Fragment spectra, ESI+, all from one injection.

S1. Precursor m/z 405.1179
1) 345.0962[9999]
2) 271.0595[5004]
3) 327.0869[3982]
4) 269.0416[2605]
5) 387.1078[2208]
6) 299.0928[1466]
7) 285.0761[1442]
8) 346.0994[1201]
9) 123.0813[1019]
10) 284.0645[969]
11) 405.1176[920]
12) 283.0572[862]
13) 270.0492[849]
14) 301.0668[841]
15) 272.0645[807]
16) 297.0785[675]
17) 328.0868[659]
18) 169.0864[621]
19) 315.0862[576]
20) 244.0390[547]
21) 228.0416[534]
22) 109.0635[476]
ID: Best ion formula, uncertain: C20H21O9+. A better scan would help confirm this. Observed at 3.5 min.
Chance of each structure for C20H20O9 [M+H]+: 3-O-methyl-5,6-epoxyfunicone, CC=CC1=C(OC)C(=O)C2(C(=O)c3c(OC)cc(OC)cc3C(=O)OC)OC2O1, p=0.04; COC(=O)c1cc(OC)cc(OC)c1C(=O)c1coc(C=CCO)c(OC)c1=O (in silico), p=0.03; COC(=O)c1cc(OC)cc(OC)c1C(=O)c1coc(C2OC2C)c(OC)c1=O (in silico), p=0.03; not listed, p=0.90
Annotated peaks: 109.0635: C7H9O+; 271.0595: C15H11O5+; 345.0962: C18H17O7+; 405.1176: C20H21O9+ precursor

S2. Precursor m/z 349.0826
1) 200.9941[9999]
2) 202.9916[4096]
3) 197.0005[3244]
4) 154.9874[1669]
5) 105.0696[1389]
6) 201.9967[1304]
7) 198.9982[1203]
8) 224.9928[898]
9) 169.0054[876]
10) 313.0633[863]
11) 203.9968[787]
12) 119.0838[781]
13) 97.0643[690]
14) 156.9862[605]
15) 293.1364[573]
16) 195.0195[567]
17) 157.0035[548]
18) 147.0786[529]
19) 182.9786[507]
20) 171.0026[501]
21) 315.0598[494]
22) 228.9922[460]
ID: Fragments with one fitting formula: 105.0696 C8H9+, 97.0643 C6H9O+. No confident formula. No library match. Observed at 3.5 min.

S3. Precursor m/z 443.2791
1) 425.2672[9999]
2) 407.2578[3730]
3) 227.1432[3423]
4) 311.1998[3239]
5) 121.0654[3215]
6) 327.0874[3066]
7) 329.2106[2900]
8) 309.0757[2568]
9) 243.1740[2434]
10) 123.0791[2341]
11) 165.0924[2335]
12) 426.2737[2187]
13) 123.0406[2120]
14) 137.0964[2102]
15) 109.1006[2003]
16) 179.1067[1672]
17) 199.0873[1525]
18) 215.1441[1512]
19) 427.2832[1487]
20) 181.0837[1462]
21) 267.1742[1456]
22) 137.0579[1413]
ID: Likely formula C27H38O5 ([M+H]+, ion C27H39O5+). Observed at 3.5 min.

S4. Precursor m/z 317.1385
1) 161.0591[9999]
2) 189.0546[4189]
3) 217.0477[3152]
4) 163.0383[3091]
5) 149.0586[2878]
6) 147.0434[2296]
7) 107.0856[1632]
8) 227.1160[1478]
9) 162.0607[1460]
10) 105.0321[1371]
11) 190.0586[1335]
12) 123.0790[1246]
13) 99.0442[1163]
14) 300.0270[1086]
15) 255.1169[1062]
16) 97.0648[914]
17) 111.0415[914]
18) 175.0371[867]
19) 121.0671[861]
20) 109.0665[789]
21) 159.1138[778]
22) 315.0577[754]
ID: Likely formula C18H20O5 ([M+H]+, ion C18H21O5+). Observed at 3.5 min.
Annotated peaks: 97.0648: C6H9O+; 99.0442: C5H7O2+; 105.0321: C7H5O+; 107.0856: C8H11+; 147.0434: C9H7O2+; 149.0586: C9H9O2+; 161.0591: C10H9O2+; 163.0383: C9H7O3+; 189.0546: C11H9O3+

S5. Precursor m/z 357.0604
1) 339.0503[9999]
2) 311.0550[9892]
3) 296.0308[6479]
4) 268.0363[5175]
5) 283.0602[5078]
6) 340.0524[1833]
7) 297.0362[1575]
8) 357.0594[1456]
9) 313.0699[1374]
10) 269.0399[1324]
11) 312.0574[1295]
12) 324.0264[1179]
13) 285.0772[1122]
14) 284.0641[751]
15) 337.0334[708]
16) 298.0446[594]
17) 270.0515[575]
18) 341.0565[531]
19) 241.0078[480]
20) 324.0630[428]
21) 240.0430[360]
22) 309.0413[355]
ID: Likely formula C18H12O8 ([M+H]+, ion C18H13O8+). Observed at 3.6 min.

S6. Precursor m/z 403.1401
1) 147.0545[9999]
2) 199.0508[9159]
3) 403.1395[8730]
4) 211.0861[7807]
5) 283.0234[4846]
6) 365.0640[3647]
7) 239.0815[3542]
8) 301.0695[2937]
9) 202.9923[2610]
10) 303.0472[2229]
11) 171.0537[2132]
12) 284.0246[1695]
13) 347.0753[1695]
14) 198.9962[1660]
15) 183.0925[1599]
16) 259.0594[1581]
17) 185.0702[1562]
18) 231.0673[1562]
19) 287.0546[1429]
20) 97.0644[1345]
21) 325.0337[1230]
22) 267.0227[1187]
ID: Best ion formula, uncertain: C22H19N4O4+. Observed at 3.6 min.

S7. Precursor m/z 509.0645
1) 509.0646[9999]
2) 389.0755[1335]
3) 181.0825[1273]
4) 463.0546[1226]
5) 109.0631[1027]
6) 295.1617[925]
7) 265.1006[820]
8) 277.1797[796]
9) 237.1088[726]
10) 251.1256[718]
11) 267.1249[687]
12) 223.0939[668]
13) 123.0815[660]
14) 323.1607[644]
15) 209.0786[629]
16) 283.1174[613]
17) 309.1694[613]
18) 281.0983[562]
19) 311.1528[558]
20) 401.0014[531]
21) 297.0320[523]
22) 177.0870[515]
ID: Best ion formula, uncertain: C21H23ClNaO9S+. This ion alone may not settle the call. Observed at 3.6 min.

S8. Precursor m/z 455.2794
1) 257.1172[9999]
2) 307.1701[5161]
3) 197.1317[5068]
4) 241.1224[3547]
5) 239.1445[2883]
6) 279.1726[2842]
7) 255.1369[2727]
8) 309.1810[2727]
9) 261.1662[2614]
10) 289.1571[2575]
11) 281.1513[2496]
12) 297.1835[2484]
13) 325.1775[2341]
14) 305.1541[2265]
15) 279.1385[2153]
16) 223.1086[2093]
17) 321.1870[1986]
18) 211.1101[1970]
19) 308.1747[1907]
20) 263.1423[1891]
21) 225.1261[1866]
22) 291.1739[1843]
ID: Best ion formula, uncertain: C28H39O5+. Observed at 3.7 min.
Annotated peaks: 197.1317: C15H17+; 211.1101: C15H15O+; 225.1261: C16H17O+; 241.1224: C16H17O2+; 255.1369: C17H19O2+; 257.1172: C16H17O3+; 263.1423: C19H19O+; 279.1726: C20H23O+; 291.1739: C21H23O+; 297.1835: C20H25O2+

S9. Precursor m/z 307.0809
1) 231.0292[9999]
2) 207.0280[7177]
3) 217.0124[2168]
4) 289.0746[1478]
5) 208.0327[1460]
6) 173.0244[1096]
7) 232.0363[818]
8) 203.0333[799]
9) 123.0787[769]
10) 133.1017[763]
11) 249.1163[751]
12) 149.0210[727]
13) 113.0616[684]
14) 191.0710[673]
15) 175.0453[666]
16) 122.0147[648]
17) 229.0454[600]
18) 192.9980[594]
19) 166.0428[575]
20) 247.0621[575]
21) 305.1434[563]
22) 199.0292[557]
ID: Likely formula C15H14O7 ([M+H]+, ion C15H15O7+). Observed at 3.7 min.

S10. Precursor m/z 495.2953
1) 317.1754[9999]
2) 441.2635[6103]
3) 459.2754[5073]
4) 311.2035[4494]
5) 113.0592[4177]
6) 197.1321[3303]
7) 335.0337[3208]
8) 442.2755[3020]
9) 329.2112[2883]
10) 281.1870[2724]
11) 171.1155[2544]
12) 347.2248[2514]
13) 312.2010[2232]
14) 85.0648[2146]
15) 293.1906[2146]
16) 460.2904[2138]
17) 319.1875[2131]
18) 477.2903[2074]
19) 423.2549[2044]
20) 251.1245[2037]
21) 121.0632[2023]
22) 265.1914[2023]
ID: Best ion formula, uncertain: C27H43O8+. Observed at 3.7 min.

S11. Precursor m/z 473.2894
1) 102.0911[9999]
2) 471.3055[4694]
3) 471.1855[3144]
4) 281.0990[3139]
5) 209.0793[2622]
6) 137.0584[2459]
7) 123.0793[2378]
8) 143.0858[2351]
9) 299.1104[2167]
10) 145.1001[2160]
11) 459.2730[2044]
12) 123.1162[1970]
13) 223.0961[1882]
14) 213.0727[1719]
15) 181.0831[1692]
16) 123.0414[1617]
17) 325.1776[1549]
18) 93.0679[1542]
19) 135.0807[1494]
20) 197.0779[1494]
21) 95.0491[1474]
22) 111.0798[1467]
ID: Best ion formula, uncertain: C28H41O6+. Some main peaks are unassigned, so the spectrum may be mixed. Observed at 3.7 min.

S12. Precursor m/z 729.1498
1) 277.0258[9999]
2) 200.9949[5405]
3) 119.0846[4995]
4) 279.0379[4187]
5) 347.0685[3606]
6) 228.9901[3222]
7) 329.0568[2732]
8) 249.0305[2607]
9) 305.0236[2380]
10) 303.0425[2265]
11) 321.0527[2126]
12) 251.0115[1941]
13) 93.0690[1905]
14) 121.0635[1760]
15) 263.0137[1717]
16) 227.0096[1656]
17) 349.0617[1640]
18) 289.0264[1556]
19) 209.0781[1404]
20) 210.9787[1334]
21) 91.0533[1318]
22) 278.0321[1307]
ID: Best ion formula, uncertain: C36H35Cl2O12+. This ion alone may not settle the call. Observed at 3.8 min.
Annotated peaks: 91.0533: C7H7+; 93.0690: C7H9+; 119.0846: C9H11+; 121.0635: C8H9O+; 200.9949: C8H6ClO4+; 210.9787: C9H4ClO4+; 227.0096: C10H8ClO4+; 249.0305: C13H10ClO3+; 277.0258: C14H10ClO4+; 279.0379: C8H17Cl2O6+; 329.0568: C18H14ClO4+; 349.0617: C21H14ClO3+

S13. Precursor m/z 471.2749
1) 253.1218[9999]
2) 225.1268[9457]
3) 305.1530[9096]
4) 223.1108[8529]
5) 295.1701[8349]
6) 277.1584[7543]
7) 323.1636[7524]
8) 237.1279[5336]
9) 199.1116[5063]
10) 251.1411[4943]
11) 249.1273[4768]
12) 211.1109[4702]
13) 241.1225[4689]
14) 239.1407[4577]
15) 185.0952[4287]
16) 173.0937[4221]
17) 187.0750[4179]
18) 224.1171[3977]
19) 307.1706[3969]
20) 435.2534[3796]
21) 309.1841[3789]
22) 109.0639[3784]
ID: Tentatively Desisobutyrylciclesonide, CC12C=CC(=O)C=C1CCC1C2C(O)CC2(C)C1CC1OC(C3CCCCC3)OC12C(=O)CO or a related isomer (C28H38O6, [M+H]+). Observed at 3.8 min.

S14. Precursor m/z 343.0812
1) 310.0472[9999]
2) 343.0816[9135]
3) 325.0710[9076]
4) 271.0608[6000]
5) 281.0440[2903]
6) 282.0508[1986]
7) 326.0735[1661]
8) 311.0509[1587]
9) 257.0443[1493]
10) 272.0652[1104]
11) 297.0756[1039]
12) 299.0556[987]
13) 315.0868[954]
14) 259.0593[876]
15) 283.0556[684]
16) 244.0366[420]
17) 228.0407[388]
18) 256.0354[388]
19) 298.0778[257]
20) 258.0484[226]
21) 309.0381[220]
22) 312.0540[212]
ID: Ion formula C18H15O7+; adduct and structure open. Observed at 3.8 min.

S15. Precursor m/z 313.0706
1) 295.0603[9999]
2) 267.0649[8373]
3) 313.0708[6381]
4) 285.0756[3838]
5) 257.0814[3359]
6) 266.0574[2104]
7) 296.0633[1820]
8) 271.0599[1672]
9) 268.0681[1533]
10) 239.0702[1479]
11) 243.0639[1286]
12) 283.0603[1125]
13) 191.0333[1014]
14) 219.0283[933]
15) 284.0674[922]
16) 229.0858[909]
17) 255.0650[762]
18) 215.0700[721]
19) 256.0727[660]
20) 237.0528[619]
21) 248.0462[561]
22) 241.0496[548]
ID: Likely formula C17H12O6 ([M+H]+, ion C17H13O6+). Observed at 3.8 min.

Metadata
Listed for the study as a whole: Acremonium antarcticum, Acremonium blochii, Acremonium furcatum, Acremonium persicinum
Mass spectrometer: impact HD
Preparation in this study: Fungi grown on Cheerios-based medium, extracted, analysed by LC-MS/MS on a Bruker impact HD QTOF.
This injection: method: LC-MS/MS, Bruker impact HD; medium: Cheerios-based medium
Dataset: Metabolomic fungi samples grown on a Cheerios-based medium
